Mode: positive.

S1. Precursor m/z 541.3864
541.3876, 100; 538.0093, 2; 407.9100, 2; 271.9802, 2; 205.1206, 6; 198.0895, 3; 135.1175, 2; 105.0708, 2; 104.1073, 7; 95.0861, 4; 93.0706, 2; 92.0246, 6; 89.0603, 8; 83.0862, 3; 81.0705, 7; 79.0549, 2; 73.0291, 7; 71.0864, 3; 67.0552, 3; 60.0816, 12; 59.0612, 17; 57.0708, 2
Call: Small ions: 104.1073 C5H14NO+, 95.0861 C7H11+, 93.0706 C7H9+, 92.0246 C4H2N3+, 89.0603 C4H9O2+, 83.0862 C6H11+, 81.0705 C6H9+, 73.0291 C3H5O2+. Often a marker: 104.1073 (choline), 89.0603 (polyethylene glycol unit); isomers are possible. No confident formula. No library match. Eluted at 5.2 min.

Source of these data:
Organism or sample type: Homo sapiens
MS platform: Q-Exactive MS
Study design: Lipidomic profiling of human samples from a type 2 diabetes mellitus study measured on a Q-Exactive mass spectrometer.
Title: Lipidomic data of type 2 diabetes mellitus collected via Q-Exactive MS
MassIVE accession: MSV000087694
